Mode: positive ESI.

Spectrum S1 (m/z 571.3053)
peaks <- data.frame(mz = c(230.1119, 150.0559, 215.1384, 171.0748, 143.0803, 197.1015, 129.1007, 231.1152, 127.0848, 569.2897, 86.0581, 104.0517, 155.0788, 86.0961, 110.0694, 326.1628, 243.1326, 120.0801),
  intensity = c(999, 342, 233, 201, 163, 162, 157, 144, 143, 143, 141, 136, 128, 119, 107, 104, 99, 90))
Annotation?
Best ion formula, uncertain: C25H43N6O9+. (p = 0.57). Observed at 2.2 min.
Peak assignments: 243.1326 = C11H19N2O4+; 230.1119 = C9H16N3O4+; 215.1384 = C10H19N2O3+; 155.0788 = C5H9N5O+•; 143.0803 = C6H11N2O2+; 120.0801 = C8H10N+; 86.0961 = C5H12N+
Ranked candidates for C25H42N6O9 [M+H]+: CCC(C)C(NC(=O)C(N)CCC(=O)O)C(=O)NC(C(=O)N1CCCC1C(=O)NC(CC(N)=O)C(=O)O)C(C)C, p=0.28; something else, p=0.72

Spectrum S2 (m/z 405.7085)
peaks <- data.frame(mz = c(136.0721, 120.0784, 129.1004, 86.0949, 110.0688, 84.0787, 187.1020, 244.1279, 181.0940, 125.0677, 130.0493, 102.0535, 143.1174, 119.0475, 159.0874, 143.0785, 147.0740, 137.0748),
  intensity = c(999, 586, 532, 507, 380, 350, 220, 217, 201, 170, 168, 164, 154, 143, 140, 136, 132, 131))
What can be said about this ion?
Low-mass fragments fit 130.0493 C5H8NO3+, 102.0535 C4H8NO2+. Observed at 2.3 min.

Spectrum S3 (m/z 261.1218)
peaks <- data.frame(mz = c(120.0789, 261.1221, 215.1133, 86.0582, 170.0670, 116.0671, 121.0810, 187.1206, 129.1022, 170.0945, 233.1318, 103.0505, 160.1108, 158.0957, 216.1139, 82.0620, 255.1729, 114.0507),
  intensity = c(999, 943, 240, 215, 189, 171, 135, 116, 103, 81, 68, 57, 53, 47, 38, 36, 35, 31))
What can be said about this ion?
[M+H]+ of C14H16N2O3; probably cyclo(-L-Phe-D-6-Hyp), O=C1C(Cc2ccccc2)N=C(O)C2(O)CCCN12 or a near isomer. Class: Carboxylic acids and derivatives. (p = 0.71). Observed at 2.3 min.
Peak assignments: 261.1221 = C14H17N2O3+ precursor; 170.0670 = C7H10N2O3+•; 160.1108 = C11H14N+; 158.0957 = C11H12N+; 129.1022 = C6H13N2O+; 103.0505 = C3H7N2O2+
Ranked candidates for C14H16N2O3 [M+H]+: cyclo(Phe-4-Hyp), O=C1C(Cc2ccccc2)N=C(O)C2CC(O)CN12, p=0.30; cyclo(-L-Phe-D-6-Hyp), O=C1C(Cc2ccccc2)N=C(O)C2(O)CCCN12, p=0.22; O=C1NC(Cc2ccccc2)C(=O)N2CCC(O)C12, p=0.08; 3S-hydroxylcyclo(S-Pro-S-Phe), O=C1NC(Cc2ccccc2)C(=O)N2C(O)CCC12, p=0.06; something else, p=0.34

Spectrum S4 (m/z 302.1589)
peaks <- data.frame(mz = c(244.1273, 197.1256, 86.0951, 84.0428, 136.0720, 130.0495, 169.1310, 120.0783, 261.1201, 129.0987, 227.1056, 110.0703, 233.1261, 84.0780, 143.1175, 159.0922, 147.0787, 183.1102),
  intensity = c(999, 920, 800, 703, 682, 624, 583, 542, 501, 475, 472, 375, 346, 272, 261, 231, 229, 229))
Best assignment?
Low-mass fragments fit 130.0495 C5H8NO3+, 86.0951 C5H12N+. Often a marker: 86.0951 (leucine or isoleucine immonium); isomers are possible. Observed at 2.3 min.

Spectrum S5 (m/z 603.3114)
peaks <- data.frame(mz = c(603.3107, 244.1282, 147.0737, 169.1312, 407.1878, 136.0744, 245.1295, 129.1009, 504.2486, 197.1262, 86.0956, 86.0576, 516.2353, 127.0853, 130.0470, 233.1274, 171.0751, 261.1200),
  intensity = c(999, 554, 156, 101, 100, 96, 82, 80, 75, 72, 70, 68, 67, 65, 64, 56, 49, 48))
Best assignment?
[M+H]+ of C29H42N6O8; probably CC(C)C(N)C(=O)N1CCCC1C(=O)NC(Cc1ccc(O)cc1)C(=O)N1CCCC1C(=O)NC(CCC(N)=O)C(=O)O or a near isomer. Class: Polypeptides. (p = 0.73). Observed at 2.3 min.
Peak assignments: 603.3107 = C29H43N6O8+ precursor; 407.1878 = C14H27N6O8+; 244.1282 = C10H18N3O4+; 233.1274 = C13H17N2O2+; 197.1262 = C8H15N5O+•; 171.0751 = C7H11N2O3+; 136.0744 = C8H10NO+; 129.1009 = C6H13N2O+; 127.0853 = C6H11N2O+; 86.0956 = C5H12N+
Ranked candidates for C29H42N6O8 [M+H]+: CC(C)C(N)C(=O)N1CCCC1C(=O)NC(Cc1ccc(O)cc1)C(=O)N1CCCC1C(=O)NC(CCC(N)=O)C(=O)O, p=0.73; something else, p=0.27

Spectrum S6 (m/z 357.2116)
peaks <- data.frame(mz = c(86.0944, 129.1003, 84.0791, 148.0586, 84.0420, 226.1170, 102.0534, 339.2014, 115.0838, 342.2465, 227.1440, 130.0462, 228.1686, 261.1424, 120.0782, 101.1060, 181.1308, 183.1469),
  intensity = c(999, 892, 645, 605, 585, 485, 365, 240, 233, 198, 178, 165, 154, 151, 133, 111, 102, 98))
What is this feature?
Best ion formula, uncertain: C16H29N4O5+. A better scan would help confirm this. Observed at 2.3 min.

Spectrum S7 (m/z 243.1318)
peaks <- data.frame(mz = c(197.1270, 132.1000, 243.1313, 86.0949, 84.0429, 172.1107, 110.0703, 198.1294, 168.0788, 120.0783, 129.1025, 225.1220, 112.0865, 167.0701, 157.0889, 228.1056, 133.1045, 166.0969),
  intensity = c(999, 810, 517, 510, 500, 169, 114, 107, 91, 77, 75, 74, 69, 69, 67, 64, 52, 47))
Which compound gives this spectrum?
The ion is C11H19N2O4+. A better scan would help confirm this. Observed at 2.3 min.

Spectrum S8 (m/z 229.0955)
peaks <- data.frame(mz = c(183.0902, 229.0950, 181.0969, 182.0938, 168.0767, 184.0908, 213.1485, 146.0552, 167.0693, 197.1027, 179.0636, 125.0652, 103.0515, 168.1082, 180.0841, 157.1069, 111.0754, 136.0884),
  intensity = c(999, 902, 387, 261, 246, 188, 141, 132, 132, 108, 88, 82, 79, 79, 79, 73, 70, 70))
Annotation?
The ion is C13H13N2O2+. A better scan would help confirm this. Observed at 2.3 min.

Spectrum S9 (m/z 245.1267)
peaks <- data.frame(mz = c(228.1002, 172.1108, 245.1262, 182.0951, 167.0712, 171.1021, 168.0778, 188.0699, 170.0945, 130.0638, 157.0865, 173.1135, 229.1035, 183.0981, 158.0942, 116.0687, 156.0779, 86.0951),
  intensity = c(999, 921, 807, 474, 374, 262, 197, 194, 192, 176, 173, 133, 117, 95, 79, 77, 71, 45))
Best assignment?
Likely formula C14H16N2O2 ([M+H]+, ion C14H17N2O2+). Class: Harmala alkaloids. (p = 0.78). Observed at 2.3 min.
Peak assignments: 245.1262 = C14H17N2O2+ precursor; 228.1002 = C14H14NO2+ (loss of NH3); 188.0699 = C11H10NO2+ (loss of C3H7N); 182.0951 = C13H12N+ (loss of CH5NO2); 172.1108 = C12H14N+ (loss of C2H3NO2); 167.0712 = C12H9N+•; 130.0638 = C9H8N+; 86.0951 = C5H12N+
Ranked candidates for C14H16N2O2 [M+H]+: CC1(C)NC(C(=O)O)Cc2c1[nH]c1ccccc21, p=0.40; CCC1NC(C(=O)O)Cc2c1[nH]c1ccccc21, p=0.26; something else, p=0.34

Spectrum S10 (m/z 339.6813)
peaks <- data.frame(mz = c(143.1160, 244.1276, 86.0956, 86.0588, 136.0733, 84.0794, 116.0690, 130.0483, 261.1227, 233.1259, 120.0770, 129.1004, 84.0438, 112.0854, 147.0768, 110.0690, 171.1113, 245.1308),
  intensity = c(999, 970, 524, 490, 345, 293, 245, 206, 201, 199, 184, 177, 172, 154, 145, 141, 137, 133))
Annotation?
Low-mass fragments fit 86.0956 C5H12N+, 86.0588 C4H8NO+, 84.0794 C5H10N+, 84.0438 C4H6NO+. Often a marker: 86.0956 (leucine or isoleucine immonium), 84.0794 (lysine or pipecolate immonium), 84.0438 (glutamate or glutamine fragment); isomers are possible. Observed at 2.3 min.

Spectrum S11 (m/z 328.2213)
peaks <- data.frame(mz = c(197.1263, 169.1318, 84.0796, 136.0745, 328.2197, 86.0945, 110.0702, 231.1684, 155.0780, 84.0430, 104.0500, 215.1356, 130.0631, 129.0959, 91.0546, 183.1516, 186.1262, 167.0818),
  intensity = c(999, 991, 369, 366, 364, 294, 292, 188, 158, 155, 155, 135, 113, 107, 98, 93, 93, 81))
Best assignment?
Likely formula C16H29N3O4 ([M+H]+, ion C16H30N3O4+). A better scan would help confirm this. (p = 0.77). Observed at 2.3 min.
Peak assignments: 328.2197 = C16H30N3O4+ precursor; 231.1684 = C11H23N2O3+ (loss of C5H7NO); 186.1262 = C13H16N+; 169.1318 = C9H17N2O+; 167.0818 = C8H11N2O2+; 136.0745 = C8H10NO+; 110.0702 = C5H8N3+; 104.0500 = C7H6N+; 91.0546 = C7H7+; 84.0796 = C5H10N+; 84.0430 = C4H6NO+
Ranked candidates for C16H29N3O4 [M+H]+: Ile-Pro-Val, CCC(C)C(N)C(=O)N1CCCC1C(=O)NC(C(=O)O)C(C)C, p=0.13; Leu-Pro-Val, CC(C)CC(N)C(=O)N1CCCC1C(=O)NC(C(=O)O)C(C)C, p=0.09; something else, p=0.78

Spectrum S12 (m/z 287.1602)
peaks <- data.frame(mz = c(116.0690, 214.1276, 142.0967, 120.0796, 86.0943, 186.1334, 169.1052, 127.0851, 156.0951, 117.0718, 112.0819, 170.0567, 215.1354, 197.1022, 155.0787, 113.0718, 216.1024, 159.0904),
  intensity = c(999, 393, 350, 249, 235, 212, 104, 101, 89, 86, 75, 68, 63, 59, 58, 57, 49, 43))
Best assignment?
Low-mass fragments fit 116.0690 C5H10NO2+, 113.0718 C5H9N2O+. Observed at 2.4 min.

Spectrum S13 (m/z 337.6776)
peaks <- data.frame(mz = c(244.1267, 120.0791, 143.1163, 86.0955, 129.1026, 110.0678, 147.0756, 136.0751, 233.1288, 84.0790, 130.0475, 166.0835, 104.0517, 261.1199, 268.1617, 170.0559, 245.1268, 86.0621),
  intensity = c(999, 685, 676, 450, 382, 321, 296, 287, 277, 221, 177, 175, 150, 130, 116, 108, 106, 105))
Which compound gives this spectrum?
Low-mass fragments fit 129.1026 C6H13N2O+, 86.0955 C5H12N+. Often a marker: 86.0955 (leucine or isoleucine immonium); isomers are possible. Observed at 2.4 min.

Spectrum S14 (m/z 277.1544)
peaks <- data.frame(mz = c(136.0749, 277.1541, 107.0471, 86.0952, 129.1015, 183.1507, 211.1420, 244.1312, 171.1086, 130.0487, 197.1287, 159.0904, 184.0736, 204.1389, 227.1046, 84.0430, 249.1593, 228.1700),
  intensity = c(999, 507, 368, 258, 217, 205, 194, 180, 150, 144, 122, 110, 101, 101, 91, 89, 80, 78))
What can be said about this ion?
Likely formula C15H20N2O3 ([M+H]+, ion C15H21N2O3+). (p = 0.84). Observed at 2.4 min.
Peak assignments: 277.1541 = C15H21N2O3+ precursor; 249.1593 = C14H21N2O2+ (loss of CO); 211.1420 = C11H19N2O2+ (loss of C4H2O); 204.1389 = C13H18NO+ (loss of C2H3NO2); 197.1287 = C10H17N2O2+ (loss of C5H4O); 159.0904 = C10H11N2+; 136.0749 = C8H10NO+; 130.0487 = C5H8NO3+; 129.1015 = C6H13N2O+; 86.0952 = C5H12N+; 84.0430 = C4H6NO+
Ranked candidates: Cyclo(Tyr-Leu), CC(C)CC1NC(=O)C(Cc2ccc(O)cc2)NC1=O as [M+H]+, p=0.29; CCC(C)C1NC(=O)C(Cc2ccc(O)cc2)NC1=O as [M+H]+, p=0.17; H-Leu-Tyr-OH, CC(C)CC(N)C(=O)NC(Cc1ccc(O)cc1)C(=O)O as [M+H-H2O]+, p=0.07; H-Tyr-Leu-OH, CC(C)CC(NC(=O)C(N)Cc1ccc(O)cc1)C(=O)O as [M+H-H2O]+, p=0.05; H-Tyr-Ile-OH, CCC(C)C(NC(=O)C(N)Cc1ccc(O)cc1)C(=O)O as [M+H-H2O]+, p=0.04; something else, p=0.38

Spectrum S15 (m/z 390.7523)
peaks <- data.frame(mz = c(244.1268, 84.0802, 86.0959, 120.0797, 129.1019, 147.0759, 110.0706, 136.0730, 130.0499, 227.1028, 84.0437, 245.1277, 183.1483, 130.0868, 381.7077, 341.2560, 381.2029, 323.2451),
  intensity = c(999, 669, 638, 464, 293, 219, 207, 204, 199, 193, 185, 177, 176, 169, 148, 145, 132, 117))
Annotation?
Low-mass fragments fit 130.0868 C6H12NO2+, 130.0499 C5H8NO3+, 86.0959 C5H12N+, 84.0802 C5H10N+, 84.0437 C4H6NO+. Often a marker: 86.0959 (leucine or isoleucine immonium), 84.0802 (lysine or pipecolate immonium), 84.0437 (glutamate or glutamine fragment); isomers are possible. Observed at 2.4 min.

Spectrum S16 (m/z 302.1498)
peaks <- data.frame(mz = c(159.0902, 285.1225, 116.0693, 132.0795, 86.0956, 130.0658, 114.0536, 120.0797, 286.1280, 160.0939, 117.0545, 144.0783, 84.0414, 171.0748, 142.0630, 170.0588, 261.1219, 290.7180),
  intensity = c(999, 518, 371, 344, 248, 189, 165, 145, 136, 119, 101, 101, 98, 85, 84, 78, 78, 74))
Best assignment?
[M+H]+ of C16H19N3O3; probably trp-pro, NC(Cc1c[nH]c2ccccc12)C(=O)N1CCCC1C(=O)O or a near isomer. (p = 0.79). Observed at 2.4 min.
Peak assignments: 285.1225 = C16H17N2O3+ (loss of NH3); 261.1219 = C14H17N2O3+ (loss of C2H3N); 171.0748 = C7H11N2O3+; 170.0588 = C11H8NO+; 159.0902 = C10H11N2+; 132.0795 = C9H10N+; 130.0658 = C9H8N+; 120.0797 = C8H10N+; 117.0545 = C5H9O3+; 116.0693 = C5H10NO2+; 114.0536 = C5H8NO2+; 86.0956 = C5H12N+
Ranked candidates for C16H19N3O3 [M+H]+: trp-pro, NC(Cc1c[nH]c2ccccc12)C(=O)N1CCCC1C(=O)O, p=0.79; something else, p=0.21

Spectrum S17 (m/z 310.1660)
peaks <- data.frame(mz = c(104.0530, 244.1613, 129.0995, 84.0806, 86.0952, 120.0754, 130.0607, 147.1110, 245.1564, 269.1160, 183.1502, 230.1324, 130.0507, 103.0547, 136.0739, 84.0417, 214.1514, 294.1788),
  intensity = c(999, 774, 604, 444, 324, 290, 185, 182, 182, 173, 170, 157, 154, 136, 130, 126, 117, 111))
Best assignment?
Low-mass fragments fit 103.0547 C8H7+, 86.0952 C5H12N+, 84.0806 C5H10N+. Often a marker: 86.0952 (leucine or isoleucine immonium), 84.0806 (lysine or pipecolate immonium); isomers are possible. Observed at 2.4 min.

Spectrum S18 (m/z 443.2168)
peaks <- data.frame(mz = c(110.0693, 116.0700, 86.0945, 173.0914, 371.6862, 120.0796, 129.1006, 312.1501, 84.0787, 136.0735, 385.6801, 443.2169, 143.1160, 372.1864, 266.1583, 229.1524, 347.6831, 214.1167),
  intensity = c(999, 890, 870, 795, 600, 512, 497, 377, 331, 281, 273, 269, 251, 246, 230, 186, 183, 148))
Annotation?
Low-mass fragments fit 116.0700 C5H10NO2+. Observed at 2.4 min.

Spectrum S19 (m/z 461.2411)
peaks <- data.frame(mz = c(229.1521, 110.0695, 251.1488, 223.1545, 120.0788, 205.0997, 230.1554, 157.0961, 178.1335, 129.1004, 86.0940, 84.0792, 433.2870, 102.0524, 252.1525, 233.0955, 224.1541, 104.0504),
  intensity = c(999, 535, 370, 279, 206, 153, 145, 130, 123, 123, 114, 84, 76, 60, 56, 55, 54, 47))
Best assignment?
Likely formula C20H36N4O6S ([M+H]+, ion C20H37N4O6S+). Observed at 2.5 min.

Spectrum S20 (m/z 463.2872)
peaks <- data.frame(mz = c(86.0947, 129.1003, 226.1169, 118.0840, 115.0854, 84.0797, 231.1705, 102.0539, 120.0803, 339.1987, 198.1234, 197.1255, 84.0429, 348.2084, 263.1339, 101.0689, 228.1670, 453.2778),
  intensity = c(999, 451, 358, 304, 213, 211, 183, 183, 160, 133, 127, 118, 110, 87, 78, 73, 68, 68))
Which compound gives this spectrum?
Low-mass fragments fit 120.0803 C8H10N+, 115.0854 C5H11N2O+, 102.0539 C4H8NO2+, 84.0797 C5H10N+. Often a marker: 120.0803 (phenylalanine immonium), 84.0797 (lysine or pipecolate immonium); isomers are possible. Observed at 2.6 min.

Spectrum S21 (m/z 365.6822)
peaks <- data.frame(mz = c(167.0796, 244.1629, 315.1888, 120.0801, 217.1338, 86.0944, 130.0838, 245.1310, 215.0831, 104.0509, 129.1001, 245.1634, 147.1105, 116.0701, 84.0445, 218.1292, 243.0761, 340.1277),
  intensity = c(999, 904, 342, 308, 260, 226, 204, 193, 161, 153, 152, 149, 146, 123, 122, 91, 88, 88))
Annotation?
Low-mass fragments fit 120.0801 C8H10N+, 116.0701 C5H10NO2+, 84.0445 C4H6NO+. Often a marker: 120.0801 (phenylalanine immonium); isomers are possible. Observed at 2.6 min.

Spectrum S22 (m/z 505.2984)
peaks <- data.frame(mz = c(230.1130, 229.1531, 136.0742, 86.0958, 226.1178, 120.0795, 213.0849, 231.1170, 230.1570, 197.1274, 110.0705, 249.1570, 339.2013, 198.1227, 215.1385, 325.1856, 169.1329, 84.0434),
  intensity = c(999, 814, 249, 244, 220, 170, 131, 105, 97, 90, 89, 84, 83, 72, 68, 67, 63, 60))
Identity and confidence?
Best ion formula, uncertain: C26H41N4O6+. (p = 0.56). Observed at 2.6 min.
Peak assignments: 339.2013 = C16H27N4O4+; 325.1856 = C15H25N4O4+; 230.1130 = C9H16N3O4+; 229.1531 = C11H21N2O3+; 226.1178 = C10H16N3O3+; 215.1385 = C10H19N2O3+; 213.0849 = C9H13N2O4+; 198.1227 = C9H16N3O2+; 197.1274 = C10H17N2O2+; 169.1329 = C9H17N2O+; 120.0795 = C8H10N+; 110.0705 = C5H8N3+; 86.0958 = C5H12N+; 84.0434 = C4H6NO+

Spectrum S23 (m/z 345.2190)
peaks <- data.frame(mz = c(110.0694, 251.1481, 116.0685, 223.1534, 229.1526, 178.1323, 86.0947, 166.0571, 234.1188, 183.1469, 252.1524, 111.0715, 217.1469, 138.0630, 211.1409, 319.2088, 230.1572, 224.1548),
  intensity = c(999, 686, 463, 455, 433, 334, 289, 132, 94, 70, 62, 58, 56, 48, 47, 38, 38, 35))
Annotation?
Likely magnesium adduct ion: MgC13H34N2O5Na+. (p = 0.51). Observed at 2.6 min.

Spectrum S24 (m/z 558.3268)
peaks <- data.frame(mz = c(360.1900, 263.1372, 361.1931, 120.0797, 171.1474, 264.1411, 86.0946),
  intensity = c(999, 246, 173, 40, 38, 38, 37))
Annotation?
[M+H]+ of C29H43N5O6; probably CC(C)C(N)C(=O)NC(C(=O)N1CCCC1C(=O)N1CCCC1C(=O)NC(Cc1ccccc1)C(=O)O)C(C)C or a near isomer. (p = 0.78). Observed at 2.6 min.
Peak assignments: 360.1900 = C19H26N3O4+; 263.1372 = C14H19N2O3+
Ranked candidates for C29H43N5O6 [M+H]+: CC(C)C(N)C(=O)NC(C(=O)N1CCCC1C(=O)N1CCCC1C(=O)NC(Cc1ccccc1)C(=O)O)C(C)C, p=0.78; something else, p=0.22

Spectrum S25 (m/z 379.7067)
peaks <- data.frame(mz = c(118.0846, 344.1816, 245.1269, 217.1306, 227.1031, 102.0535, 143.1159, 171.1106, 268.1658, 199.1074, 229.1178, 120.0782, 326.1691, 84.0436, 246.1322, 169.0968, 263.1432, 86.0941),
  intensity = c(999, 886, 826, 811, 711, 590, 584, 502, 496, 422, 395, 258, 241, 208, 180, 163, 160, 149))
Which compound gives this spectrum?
Low-mass fragments fit 102.0535 C4H8NO2+. Observed at 2.7 min.

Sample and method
Study organism: Homo sapiens
Instrument: maXis
Strain: Propionibacterium acnes HL059PA1
Extract: SPE, 100% methanol elution
Setting: anaerobic
Medium: reinforced clostridial medium
Method: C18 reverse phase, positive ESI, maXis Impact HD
Material: culture supernatant
Study: HMP cultures full set
